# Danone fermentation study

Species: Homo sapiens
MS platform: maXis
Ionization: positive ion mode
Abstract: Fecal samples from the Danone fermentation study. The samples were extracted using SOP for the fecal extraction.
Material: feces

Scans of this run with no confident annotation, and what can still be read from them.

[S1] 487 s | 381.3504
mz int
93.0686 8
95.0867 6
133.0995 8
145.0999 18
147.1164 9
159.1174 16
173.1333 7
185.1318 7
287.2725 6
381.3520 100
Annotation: Ion formula probably C28H45+.
Assigned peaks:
  m/z 93.0686 C7H9+
  m/z 145.0999 C11H13+
  m/z 147.1164 C11H15+
  m/z 159.1174 C12H15+
  m/z 185.1318 C14H17+
  m/z 287.2725 C21H35+ (loss of C7H10)
  m/z 381.3520 precursor

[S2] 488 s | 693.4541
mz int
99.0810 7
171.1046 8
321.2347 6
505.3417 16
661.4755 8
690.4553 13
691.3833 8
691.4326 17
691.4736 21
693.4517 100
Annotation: Ion formula C37H66NaO10+; adduct and structure open. This scan alone may not settle the call.

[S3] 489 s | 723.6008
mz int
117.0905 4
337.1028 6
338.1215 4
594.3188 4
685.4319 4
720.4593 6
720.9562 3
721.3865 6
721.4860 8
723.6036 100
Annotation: Ion formula probably C44H80N2NaO4+. This ion alone may not settle the call.

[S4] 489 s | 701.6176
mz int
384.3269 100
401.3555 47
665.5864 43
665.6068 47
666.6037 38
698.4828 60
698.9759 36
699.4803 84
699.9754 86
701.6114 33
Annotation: Ion formula probably C44H81N2O4+.

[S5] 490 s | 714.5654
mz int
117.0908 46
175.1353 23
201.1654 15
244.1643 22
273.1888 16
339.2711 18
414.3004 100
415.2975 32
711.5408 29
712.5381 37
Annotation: C44H76NO6+; most likely C44H75NO6 as [M+H]+. No structure assigned.
Assigned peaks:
  m/z 117.0908 C6H13O2+
  m/z 175.1353 C12H17N+•
  m/z 414.3004 C26H40NO3+
Candidates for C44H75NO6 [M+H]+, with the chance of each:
  CCCCCCCCC=CCCCCCCCC(=O)OC1CCC2(C)C(CCC3C2CC(O)C2(C)C(C(C)CCC(=O)NCC(=O)O)CCC32)C1 (in silico), p=0.11
  not listed, p=0.89

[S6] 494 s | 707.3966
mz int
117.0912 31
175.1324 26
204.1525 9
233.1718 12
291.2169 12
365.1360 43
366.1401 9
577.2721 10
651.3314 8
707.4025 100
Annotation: Losses from the precursor: C4H8 to 651.3314. Small ions: 117.0912 C6H13O2+.

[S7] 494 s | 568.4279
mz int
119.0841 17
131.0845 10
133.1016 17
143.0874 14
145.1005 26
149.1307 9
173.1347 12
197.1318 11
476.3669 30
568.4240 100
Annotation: Small ions: 145.1005 C11H13+, 133.1016 C10H13+, 131.0845 C10H11+.

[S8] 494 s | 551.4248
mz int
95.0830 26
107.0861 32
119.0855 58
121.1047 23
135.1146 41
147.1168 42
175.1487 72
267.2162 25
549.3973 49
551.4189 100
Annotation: Ion formula probably C40H55O+.

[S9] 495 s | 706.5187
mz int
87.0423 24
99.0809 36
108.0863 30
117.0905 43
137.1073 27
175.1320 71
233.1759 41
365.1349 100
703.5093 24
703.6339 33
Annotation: Small ions: 137.1073 C8H13N2+, 99.0809 C6H11O+.

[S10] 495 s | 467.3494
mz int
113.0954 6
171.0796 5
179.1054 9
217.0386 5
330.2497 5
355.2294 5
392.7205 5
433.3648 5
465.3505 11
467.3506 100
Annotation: Ion formula C29H48NaO3+; adduct and structure open. This ion alone may not settle the call.

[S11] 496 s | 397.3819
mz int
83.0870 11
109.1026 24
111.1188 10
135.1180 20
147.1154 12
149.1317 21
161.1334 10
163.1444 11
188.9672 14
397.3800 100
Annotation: Ion formula probably C29H49+.

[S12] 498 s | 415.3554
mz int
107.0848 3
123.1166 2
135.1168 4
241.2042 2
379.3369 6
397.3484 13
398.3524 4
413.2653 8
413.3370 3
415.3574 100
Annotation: Ion formula probably C28H47O2+.

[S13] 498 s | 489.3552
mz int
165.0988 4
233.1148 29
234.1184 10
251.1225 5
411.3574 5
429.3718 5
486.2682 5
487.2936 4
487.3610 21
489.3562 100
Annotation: Ion formula probably C30H49O5+. This scan alone may not settle the call.

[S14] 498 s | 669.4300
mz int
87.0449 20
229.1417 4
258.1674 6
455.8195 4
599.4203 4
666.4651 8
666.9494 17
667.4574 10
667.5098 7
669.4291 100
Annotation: Small ions: 87.0449 C4H7O2+.

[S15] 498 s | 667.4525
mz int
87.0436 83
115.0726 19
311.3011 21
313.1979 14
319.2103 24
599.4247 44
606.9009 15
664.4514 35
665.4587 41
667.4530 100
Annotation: Small ions: 87.0436 C4H7O2+.

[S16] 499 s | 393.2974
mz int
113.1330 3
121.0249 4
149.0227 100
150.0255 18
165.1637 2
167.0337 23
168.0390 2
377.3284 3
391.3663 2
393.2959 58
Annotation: C22H42NaO4+; most likely C22H42O4 as [M+Na]+. No structure assigned.

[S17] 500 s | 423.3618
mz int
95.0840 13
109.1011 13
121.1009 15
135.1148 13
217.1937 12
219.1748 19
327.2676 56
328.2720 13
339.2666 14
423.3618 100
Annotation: C30H47O+; most likely C30H46O as [M+H]+. No structure assigned.
Assigned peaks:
  m/z 109.1011 C8H13+
  m/z 121.1009 C9H13+
  m/z 217.1937 C16H25+
  m/z 219.1748 C15H23O+
  m/z 327.2676 C23H35O+ (loss of C7H12)
  m/z 339.2666 C24H35O+ (loss of C6H12)
  m/z 423.3618 precursor

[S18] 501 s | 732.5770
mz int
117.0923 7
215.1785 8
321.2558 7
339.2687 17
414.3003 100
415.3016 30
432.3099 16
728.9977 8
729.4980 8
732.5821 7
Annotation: C44H78NO7+; most likely C44H77NO7 as [M+H]+. No structure assigned.
Assigned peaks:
  m/z 215.1785 C16H23+
  m/z 321.2558 C24H33+
  m/z 339.2687 C24H35O+
  m/z 414.3003 C26H40NO3+
  m/z 432.3099 C26H42NO4+
  m/z 732.5821 precursor
Candidates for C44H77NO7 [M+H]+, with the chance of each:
  CCCCCCC(O)CCCCCCCCCCC(=O)OC1CCC2(C)C(CCC3C2CC(O)C2(C)C(C(C)CCC(=O)NCC(=O)O)CCC32)C1 (in silico), p=0.17
  CCCCCCCCCCCCCCCC(O)CC(=O)OC1CCC2(C)C(CCC3C2CC(O)C2(C)C(C(C)CCC(=O)NCC(=O)O)CCC32)C1 (in silico), p=0.04
  not listed, p=0.79

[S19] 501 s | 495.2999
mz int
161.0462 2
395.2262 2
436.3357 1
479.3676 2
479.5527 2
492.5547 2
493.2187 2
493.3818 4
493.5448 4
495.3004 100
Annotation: Ion formula C29H45NaO3P+; adduct and structure open. This ion alone may not settle the call.

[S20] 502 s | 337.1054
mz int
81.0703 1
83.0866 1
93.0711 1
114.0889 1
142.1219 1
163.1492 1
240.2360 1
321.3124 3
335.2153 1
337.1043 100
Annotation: Ion formula probably C18H18NaO5+. This scan alone may not settle the call.

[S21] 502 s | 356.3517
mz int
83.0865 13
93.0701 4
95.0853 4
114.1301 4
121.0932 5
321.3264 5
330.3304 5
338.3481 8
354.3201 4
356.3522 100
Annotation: Ion formula probably C22H46NO2+.

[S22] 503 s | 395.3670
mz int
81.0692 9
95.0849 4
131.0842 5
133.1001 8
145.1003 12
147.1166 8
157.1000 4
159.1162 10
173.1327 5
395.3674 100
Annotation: Ion formula probably C29H47+.
Assigned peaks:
  m/z 81.0692 C6H9+
  m/z 95.0849 C7H11+
  m/z 131.0842 C10H11+
  m/z 133.1001 C10H13+
  m/z 145.1003 C11H13+
  m/z 147.1166 C11H15+
  m/z 157.1000 C12H13+
  m/z 159.1162 C12H15+
  m/z 173.1327 C13H17+
  m/z 395.3674 precursor
Candidates, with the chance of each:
  Ikshusterol, CCC(CCC(C)C1CCC2C3C(O)C=C4CC(O)CCC4(C)C3CCC12C)C(C)C as [M+H-2H2O]+, p=0.19
  Stigmast-4-ene-3,6-diol, CCC(CCC(C)C1CCC2C3CC(O)C4=CC(O)CCC4(C)C3CCC12C)C(C)C as [M+H-2H2O]+, p=0.04
  CCC(CCC(C)C1CCC2C3C=CC4=CC=CCC4(C)C3CCC12C)C(C)C as [M+H]+, p=0.04
  not listed, p=0.73

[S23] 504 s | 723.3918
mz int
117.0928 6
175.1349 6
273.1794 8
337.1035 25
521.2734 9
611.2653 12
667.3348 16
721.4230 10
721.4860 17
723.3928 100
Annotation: No annotation.

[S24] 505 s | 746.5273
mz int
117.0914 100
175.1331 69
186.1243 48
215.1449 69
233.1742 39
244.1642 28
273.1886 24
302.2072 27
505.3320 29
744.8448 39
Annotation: Small ions: 117.0914 C6H13O2+.

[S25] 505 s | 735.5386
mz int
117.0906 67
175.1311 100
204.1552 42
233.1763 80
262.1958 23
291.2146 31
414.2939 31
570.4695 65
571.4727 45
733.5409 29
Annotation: Not annotated.

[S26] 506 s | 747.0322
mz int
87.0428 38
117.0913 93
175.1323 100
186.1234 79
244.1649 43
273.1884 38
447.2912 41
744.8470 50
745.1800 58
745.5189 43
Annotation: Small ions: 117.0913 C6H13O2+, 87.0428 C4H7O2+.

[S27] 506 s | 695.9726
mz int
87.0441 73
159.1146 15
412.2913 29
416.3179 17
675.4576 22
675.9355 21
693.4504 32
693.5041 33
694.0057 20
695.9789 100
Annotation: Small ions: 87.0441 C4H7O2+.

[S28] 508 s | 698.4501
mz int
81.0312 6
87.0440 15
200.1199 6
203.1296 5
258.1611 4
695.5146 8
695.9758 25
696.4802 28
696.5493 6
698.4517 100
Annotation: Small ions: 87.0440 C4H7O2+.

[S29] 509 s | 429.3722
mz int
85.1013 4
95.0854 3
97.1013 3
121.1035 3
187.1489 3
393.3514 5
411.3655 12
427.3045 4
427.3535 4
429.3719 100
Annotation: Ion formula probably C29H49O2+.

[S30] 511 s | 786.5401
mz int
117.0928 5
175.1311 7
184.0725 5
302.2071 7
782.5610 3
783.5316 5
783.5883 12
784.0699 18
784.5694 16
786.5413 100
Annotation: Ion formula probably C46H77NO7P+. This scan alone may not settle the call.
